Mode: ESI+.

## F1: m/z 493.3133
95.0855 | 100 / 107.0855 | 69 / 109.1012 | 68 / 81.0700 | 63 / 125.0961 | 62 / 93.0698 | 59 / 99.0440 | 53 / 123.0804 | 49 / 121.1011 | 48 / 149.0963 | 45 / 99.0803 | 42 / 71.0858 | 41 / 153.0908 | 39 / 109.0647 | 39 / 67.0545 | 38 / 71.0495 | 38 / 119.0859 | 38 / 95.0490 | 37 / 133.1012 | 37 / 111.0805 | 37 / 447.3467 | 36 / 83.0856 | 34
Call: Ion formula probably C26H46NaO7+. This ion alone may not settle the call. Retention time: 5.1 min.
Peaks: 153.0908: C9H13O2+ | 149.0963: C10H13O+ | 133.1012: C10H13+ | 119.0859: C9H11+ | 111.0805: C7H11O+ | 109.1012: C8H13+ | 109.0647: C7H9O+ | 107.0855: C8H11+ | 99.0803: C6H11O+ | 99.0440: C5H7O2+ | 95.0855: C7H11+ | 95.0490: C6H7O+ | 93.0698: C7H9+ | 83.0856: C6H11+ | 81.0700: C6H9+ | 71.0858: C5H11+ | 71.0495: C4H7O+ | 67.0545: C5H7+

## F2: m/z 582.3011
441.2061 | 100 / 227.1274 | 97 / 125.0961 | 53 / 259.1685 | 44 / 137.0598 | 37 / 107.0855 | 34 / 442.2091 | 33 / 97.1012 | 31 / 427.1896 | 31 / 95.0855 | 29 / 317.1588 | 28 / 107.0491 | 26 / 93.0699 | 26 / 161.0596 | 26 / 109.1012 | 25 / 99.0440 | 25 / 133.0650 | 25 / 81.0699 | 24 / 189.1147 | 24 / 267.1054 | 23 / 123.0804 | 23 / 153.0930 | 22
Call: By mass alone: 97.1012 C7H13+. Retention time: 5.1 min.

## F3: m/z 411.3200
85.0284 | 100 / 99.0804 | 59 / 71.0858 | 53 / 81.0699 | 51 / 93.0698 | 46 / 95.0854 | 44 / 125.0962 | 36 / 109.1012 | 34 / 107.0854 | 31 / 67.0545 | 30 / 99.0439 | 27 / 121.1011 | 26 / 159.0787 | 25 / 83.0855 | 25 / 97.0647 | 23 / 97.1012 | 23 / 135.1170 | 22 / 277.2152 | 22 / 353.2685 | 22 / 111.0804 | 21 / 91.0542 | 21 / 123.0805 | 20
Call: Tentative formulas, best first: C23H43N2O4+, score 0.18. By mass alone: 135.1170 C10H15+, 97.1012 C7H13+, 83.0855 C6H11+, 71.0858 C5H11+, 67.0545 C5H7+. Retention time: 5.1 min.

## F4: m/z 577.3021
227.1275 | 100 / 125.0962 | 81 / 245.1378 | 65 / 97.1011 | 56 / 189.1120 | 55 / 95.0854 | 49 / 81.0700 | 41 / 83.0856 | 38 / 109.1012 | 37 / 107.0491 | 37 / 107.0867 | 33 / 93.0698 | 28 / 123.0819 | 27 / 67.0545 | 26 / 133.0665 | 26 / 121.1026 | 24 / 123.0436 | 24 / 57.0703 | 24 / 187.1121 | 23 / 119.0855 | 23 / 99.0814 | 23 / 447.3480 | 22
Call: Tentative formulas, best first: C31H45O10+, score 0.17; C28H49O10S+, score 0.11. By mass alone: 107.0867 C8H11+, 97.1011 C7H13+, 83.0856 C6H11+, 81.0700 C6H9+, 67.0545 C5H7+, 57.0703 C4H9+. Retention time: 5.1 min.

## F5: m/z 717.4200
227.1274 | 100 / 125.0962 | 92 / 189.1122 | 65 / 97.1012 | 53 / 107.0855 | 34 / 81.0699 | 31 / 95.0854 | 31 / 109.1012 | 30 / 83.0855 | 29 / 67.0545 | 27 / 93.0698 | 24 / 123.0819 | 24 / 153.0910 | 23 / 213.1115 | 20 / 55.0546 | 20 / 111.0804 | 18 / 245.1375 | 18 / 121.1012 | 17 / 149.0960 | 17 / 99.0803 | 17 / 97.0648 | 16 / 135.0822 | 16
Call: Tentative formulas, best first: C40H61O11+, score 0.10. By mass alone: 97.1012 C7H13+, 83.0855 C6H11+, 67.0545 C5H7+, 55.0546 C4H7+. Retention time: 5.1 min.

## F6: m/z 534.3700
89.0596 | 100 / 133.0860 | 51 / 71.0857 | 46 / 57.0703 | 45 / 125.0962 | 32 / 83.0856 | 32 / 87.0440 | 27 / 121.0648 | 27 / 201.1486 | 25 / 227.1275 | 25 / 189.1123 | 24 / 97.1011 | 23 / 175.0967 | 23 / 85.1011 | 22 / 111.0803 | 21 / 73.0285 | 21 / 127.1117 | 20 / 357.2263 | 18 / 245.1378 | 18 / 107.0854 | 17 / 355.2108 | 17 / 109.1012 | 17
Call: By mass alone: 97.1011 C7H13+, 89.0596 C4H9O2+, 87.0440 C4H7O2+, 85.1011 C6H13+, 83.0856 C6H11+, 73.0285 C3H5O2+, 71.0857 C5H11+, 57.0703 C4H9+. Retention time: 5.2 min.

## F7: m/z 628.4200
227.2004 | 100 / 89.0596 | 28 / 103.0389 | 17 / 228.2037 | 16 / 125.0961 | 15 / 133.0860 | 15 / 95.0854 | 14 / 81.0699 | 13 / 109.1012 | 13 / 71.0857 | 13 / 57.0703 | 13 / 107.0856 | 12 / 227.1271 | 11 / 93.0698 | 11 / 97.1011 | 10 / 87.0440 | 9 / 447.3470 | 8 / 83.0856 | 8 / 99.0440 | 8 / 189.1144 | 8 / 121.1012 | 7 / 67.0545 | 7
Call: By mass alone: 103.0389 C4H7O3+, 97.1011 C7H13+, 89.0596 C4H9O2+, 87.0440 C4H7O2+, 83.0856 C6H11+, 71.0857 C5H11+, 67.0545 C5H7+, 57.0703 C4H9+. Retention time: 5.3 min.

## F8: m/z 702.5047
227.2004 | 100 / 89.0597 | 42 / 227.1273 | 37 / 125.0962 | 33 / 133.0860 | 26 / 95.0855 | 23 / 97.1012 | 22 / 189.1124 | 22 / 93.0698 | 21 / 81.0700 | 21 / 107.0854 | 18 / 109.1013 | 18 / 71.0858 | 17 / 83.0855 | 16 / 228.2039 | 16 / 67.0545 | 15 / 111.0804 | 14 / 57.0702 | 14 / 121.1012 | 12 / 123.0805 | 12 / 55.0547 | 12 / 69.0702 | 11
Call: Ion formula probably C34H72NO13+. This scan alone may not settle the call. Retention time: 5.3 min.
Candidates for C34H68O13 [M+NH4]+, with the chance of each: CCCCCCCCCCCC(=O)OCCOCCOCCOCCOCCOCCOCCOCCOCCOCCOCCO (0.47) | other (0.53)
Peaks: 227.2004: C14H27O2+ | 227.1273: C12H19O4+ | 189.1124: C9H17O4+ | 133.0860: C6H13O3+ | 111.0804: C7H11O+ | 109.1013: C8H13+ | 107.0854: C8H11+ | 97.1012: C7H13+ | 95.0855: C7H11+ | 93.0698: C7H9+ | 89.0597: C4H9O2+ | 83.0855: C6H11+ | 81.0700: C6H9+ | 71.0858: C5H11+ | 69.0702: C5H9+ | 67.0545: C5H7+ | 57.0702: C4H9+ | 55.0547: C4H7+

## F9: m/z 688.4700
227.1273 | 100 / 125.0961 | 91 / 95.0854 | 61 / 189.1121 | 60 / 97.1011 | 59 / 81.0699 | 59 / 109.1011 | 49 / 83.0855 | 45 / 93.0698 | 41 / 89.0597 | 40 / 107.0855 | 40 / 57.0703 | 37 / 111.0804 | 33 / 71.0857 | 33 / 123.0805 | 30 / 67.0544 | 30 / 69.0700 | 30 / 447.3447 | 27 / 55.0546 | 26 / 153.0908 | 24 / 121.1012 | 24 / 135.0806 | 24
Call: Ion formula probably C36H66NO11+. This ion alone may not settle the call. Retention time: 5.4 min.
Peaks: 447.3447: C28H47O4+ | 227.1273: C12H19O4+ | 189.1121: C9H17O4+ | 153.0908: C9H13O2+ | 111.0804: C7H11O+ | 109.1011: C8H13+ | 107.0855: C8H11+ | 97.1011: C7H13+ | 95.0854: C7H11+ | 93.0698: C7H9+ | 89.0597: C4H9O2+ | 83.0855: C6H11+ | 81.0699: C6H9+ | 71.0857: C5H11+ | 69.0700: C5H9+ | 67.0544: C5H7+ | 57.0703: C4H9+ | 55.0546: C4H7+

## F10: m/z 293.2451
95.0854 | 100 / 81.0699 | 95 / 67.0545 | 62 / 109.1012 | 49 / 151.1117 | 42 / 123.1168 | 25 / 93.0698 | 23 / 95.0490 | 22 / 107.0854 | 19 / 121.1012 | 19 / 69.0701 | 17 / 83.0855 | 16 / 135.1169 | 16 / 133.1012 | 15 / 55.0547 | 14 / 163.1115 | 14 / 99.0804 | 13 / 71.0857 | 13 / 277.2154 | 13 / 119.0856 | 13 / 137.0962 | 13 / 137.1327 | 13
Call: Tentatively the lipid FA 18:3 methyl ester (C19H32O2, [M+H]+). Retention time: 5.5 min.
Peaks: 277.2154: C18H29O2+ (loss of CH4) | 163.1115: C11H15O+ | 151.1117: C10H15O+ | 137.1327: C10H17+ | 137.0962: C9H13O+ | 135.1169: C10H15+ | 133.1012: C10H13+ | 123.1168: C9H15+ | 119.0856: C9H11+ | 109.1012: C8H13+ | 107.0854: C8H11+ | 99.0804: C6H11O+ | 95.0854: C7H11+ | 95.0490: C6H7O+ | 93.0698: C7H9+ | 83.0855: C6H11+ | 81.0699: C6H9+ | 71.0857: C5H11+ | 69.0701: C5H9+ | 67.0545: C5H7+ | 55.0547: C4H7+

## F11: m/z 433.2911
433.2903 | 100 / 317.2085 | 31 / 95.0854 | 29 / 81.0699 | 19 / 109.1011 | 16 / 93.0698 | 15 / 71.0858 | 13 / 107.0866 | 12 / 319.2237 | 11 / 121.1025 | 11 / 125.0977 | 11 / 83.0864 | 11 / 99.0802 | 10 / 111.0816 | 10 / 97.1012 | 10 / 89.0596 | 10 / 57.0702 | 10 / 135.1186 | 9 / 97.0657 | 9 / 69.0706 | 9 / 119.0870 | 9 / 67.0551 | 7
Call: C24H42NaO5+; most likely C24H42O5 as [M+Na]+. No structure assigned. Retention time: 5.5 min.
Peaks: 433.2903: C24H42NaO5+ precursor | 317.2085: C18H30NaO3+ | 119.0870: C9H11+ | 111.0816: C7H11O+ | 109.1011: C8H13+ | 107.0866: C8H11+ | 99.0802: C6H11O+ | 97.1012: C7H13+ | 97.0657: C6H9O+ | 95.0854: C7H11+ | 93.0698: C7H9+ | 83.0864: C6H11+ | 81.0699: C6H9+ | 71.0858: C5H11+ | 69.0706: C5H9+ | 67.0551: C5H7+ | 57.0702: C4H9+

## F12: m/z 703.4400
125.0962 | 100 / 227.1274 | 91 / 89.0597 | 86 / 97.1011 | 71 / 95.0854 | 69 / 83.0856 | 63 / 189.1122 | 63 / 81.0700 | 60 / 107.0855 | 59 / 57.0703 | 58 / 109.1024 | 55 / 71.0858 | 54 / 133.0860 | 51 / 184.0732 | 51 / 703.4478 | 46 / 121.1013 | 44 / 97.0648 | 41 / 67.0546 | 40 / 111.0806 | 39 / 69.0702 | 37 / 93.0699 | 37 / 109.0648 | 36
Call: Tentative formulas, best first: C40H63O10+, score 0.11. By mass alone: 109.1024 C8H13+, 97.1011 C7H13+, 89.0597 C4H9O2+, 83.0856 C6H11+, 81.0700 C6H9+, 71.0858 C5H11+, 69.0702 C5H9+, 67.0546 C5H7+, 57.0703 C4H9+. Retention time: 5.6 min.

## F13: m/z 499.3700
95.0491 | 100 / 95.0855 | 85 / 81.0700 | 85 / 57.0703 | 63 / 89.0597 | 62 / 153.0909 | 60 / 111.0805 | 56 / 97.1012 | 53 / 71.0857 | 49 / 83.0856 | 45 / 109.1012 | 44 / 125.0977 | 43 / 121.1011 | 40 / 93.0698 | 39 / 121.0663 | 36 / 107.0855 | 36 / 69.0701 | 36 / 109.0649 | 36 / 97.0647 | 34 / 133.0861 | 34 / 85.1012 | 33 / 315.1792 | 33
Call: By mass alone: 97.1012 C7H13+, 89.0597 C4H9O2+, 85.1012 C6H13+, 83.0856 C6H11+, 71.0857 C5H11+, 69.0701 C5H9+, 57.0703 C4H9+. Retention time: 5.6 min.

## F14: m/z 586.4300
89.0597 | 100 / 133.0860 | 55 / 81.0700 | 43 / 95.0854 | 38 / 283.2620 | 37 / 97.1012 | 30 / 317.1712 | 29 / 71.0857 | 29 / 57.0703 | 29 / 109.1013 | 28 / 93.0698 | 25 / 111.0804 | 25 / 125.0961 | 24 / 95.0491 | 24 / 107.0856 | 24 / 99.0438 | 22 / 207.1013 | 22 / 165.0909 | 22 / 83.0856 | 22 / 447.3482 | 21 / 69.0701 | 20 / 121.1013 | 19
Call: By mass alone: 97.1012 C7H13+, 89.0597 C4H9O2+, 83.0856 C6H11+, 71.0857 C5H11+, 69.0701 C5H9+, 57.0703 C4H9+. Retention time: 5.6 min.

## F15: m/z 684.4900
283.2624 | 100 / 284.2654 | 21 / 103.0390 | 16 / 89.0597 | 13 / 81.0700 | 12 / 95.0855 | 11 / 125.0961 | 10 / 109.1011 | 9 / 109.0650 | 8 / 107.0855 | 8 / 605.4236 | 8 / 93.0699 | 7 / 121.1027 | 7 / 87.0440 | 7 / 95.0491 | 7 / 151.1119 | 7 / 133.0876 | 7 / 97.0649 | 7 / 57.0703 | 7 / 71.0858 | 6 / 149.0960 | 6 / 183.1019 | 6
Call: Ion formula probably C34H70NO12+. This spectrum alone may not be enough to confirm it. Retention time: 5.6 min.
Peaks: 605.4236: C32H61O10+ (loss of C2H9NO2) | 283.2624: C18H35O2+ | 183.1019: C10H15O3+ | 151.1119: C10H15O+ | 149.0960: C10H13O+ | 109.1011: C8H13+ | 109.0650: C7H9O+ | 107.0855: C8H11+ | 103.0390: C4H7O3+ | 97.0649: C6H9O+ | 95.0855: C7H11+ | 95.0491: C6H7O+ | 93.0699: C7H9+ | 89.0597: C4H9O2+ | 87.0440: C4H7O2+ | 81.0700: C6H9+ | 71.0858: C5H11+ | 57.0703: C4H9+

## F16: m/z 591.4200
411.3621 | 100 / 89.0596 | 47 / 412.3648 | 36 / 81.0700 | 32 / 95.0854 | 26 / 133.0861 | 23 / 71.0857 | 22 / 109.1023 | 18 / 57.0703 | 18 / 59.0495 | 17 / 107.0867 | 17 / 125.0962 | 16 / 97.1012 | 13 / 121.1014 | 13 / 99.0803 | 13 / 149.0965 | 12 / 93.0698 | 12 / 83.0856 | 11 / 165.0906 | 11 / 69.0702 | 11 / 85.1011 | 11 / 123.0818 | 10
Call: C35H59O7+; most likely C35H58O7 as [M+H]+. No structure assigned. This scan alone may not settle the call. Retention time: 5.6 min.
Candidates for C35H58O7 [M+H]+, with the chance of each: CCC(CCC(C)C1CCC2C3C(=O)C=C4CC(OC5OC(CO)C(O)C(O)C5O)CCC4(C)C3CCC12C)C(C)C (0.35) | other (0.65)
Peaks: 411.3621: C29H47O+ | 165.0906: C10H13O2+ | 149.0965: C10H13O+ | 109.1023: C8H13+ | 107.0867: C8H11+ | 99.0803: C6H11O+ | 97.1012: C7H13+ | 95.0854: C7H11+ | 93.0698: C7H9+ | 85.1011: C6H13+ | 83.0856: C6H11+ | 81.0700: C6H9+ | 71.0857: C5H11+ | 69.0702: C5H9+ | 59.0495: C3H7O+ | 57.0703: C4H9+

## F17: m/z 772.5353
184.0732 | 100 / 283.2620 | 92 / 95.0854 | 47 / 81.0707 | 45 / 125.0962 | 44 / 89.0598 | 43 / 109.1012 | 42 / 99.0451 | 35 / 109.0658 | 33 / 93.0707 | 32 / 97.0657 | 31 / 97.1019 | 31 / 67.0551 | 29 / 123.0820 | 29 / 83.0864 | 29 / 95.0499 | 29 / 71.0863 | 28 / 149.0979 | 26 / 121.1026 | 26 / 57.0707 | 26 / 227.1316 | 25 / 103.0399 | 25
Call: By mass alone: 97.1019 C7H13+, 93.0707 C7H9+, 89.0598 C4H9O2+, 83.0864 C6H11+, 81.0707 C6H9+, 71.0863 C5H11+, 67.0551 C5H7+, 57.0707 C4H9+. Retention time: 5.7 min.

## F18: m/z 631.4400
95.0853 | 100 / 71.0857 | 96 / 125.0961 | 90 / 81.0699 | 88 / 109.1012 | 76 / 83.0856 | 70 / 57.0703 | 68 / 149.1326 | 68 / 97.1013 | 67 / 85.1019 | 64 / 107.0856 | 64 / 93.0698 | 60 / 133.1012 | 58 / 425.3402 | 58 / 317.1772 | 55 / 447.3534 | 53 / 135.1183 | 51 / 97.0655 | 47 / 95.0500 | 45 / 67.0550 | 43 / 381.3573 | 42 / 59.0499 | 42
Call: Ion formula probably C36H64KO6+. This ion alone may not settle the call. Retention time: 5.7 min.
Peaks: 425.3402: C24H50KO3+ | 317.1772: C19H25O4+ | 149.1326: C11H17+ | 135.1183: C10H15+ | 133.1012: C10H13+ | 109.1012: C8H13+ | 107.0856: C8H11+ | 97.1013: C7H13+ | 97.0655: C6H9O+ | 95.0853: C7H11+ | 95.0500: C6H7O+ | 93.0698: C7H9+ | 85.1019: C6H13+ | 83.0856: C6H11+ | 81.0699: C6H9+ | 71.0857: C5H11+ | 67.0550: C5H7+ | 59.0499: C3H7O+ | 57.0703: C4H9+

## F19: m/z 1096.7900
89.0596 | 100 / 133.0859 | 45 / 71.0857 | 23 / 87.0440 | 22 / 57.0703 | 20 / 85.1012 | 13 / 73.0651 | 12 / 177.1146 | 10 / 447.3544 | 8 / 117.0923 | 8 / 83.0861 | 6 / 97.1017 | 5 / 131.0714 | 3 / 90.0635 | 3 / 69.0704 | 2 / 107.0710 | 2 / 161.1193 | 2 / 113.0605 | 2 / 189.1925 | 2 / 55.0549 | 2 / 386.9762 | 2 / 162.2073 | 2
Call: By mass alone: 117.0923 C6H13O2+, 97.1017 C7H13+, 89.0596 C4H9O2+, 87.0440 C4H7O2+, 85.1012 C6H13+, 83.0861 C6H11+, 71.0857 C5H11+, 57.0703 C4H9+. Retention time: 5.8 min.

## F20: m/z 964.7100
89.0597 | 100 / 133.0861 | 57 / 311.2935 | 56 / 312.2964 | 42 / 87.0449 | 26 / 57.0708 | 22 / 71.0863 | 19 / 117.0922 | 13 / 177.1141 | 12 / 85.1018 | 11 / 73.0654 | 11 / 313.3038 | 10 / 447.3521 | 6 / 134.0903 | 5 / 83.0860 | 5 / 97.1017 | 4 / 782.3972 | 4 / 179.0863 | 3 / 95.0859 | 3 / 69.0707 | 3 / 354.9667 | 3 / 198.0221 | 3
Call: C48H102NO17+; most likely C48H98O17 as [M+NH4]+. No structure assigned. Retention time: 5.8 min.
Candidates for C48H98O17 [M+NH4]+, with the chance of each: CCCCCCCCCCCCCCCCOCCOCCOCCOCCOCCOCCOCCOCCOCCOCCOCCOCCOCCOCCOCCOCCO (0.30) | other (0.70)
Peaks: 311.2935: C20H39O2+ | 133.0861: C6H13O3+ | 117.0922: C6H13O2+ | 89.0597: C4H9O2+ | 87.0449: C4H7O2+ | 85.1018: C6H13+ | 83.0860: C6H11+ | 73.0654: C4H9O+ | 71.0863: C5H11+ | 57.0708: C4H9+

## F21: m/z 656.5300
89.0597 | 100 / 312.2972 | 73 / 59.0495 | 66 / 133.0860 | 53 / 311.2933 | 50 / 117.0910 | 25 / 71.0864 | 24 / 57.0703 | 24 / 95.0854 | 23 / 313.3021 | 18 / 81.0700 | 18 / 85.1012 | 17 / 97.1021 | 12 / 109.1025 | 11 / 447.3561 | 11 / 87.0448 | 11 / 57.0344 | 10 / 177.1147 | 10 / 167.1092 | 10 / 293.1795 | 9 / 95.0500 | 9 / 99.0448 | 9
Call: C34H74NO10+; most likely C34H70O10 as [M+NH4]+. No structure assigned. Likely class: Organooxygen compounds. Retention time: 5.8 min.
Candidates for C34H70O10 [M+NH4]+, with the chance of each: CCCCCCCCCCCCCCCCOCCOCCOCCOCCOCCOCCOCCOCCOCCO (0.43) | CCCCCCCCOCCOCCOCCOCCOCCOCCOCCOCCOCCOCCCCCCCC (0.05) | CCCCCCCCCCCCCCCCC(O)COCCOCCOCCOCCOCCOCCOCCOCCO (0.03) | other (0.49)
Peaks: 311.2933: C20H39O2+ | 117.0910: C6H13O2+ | 109.1025: C8H13+ | 99.0448: C5H7O2+ | 97.1021: C7H13+ | 95.0854: C7H11+ | 95.0500: C6H7O+ | 87.0448: C4H7O2+ | 85.1012: C6H13+ | 81.0700: C6H9+ | 71.0864: C5H11+ | 59.0495: C3H7O+ | 57.0703: C4H9+ | 57.0344: C3H5O+

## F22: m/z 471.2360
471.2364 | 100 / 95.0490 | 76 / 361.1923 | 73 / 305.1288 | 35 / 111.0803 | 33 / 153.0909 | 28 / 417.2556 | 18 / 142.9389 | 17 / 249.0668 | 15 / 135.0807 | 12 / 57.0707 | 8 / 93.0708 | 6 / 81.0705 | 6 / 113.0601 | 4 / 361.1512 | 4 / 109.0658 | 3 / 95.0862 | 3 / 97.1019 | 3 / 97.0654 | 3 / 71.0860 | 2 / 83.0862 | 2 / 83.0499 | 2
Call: By mass alone: 93.0708 C7H9+, 81.0705 C6H9+, 57.0707 C4H9+. Retention time: 5.9 min.

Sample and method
Species: Homo sapiens
Instrument: Q Exactive
Preparation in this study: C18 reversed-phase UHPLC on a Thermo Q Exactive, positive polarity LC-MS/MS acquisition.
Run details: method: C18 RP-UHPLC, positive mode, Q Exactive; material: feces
Study: ONR HumanStudy
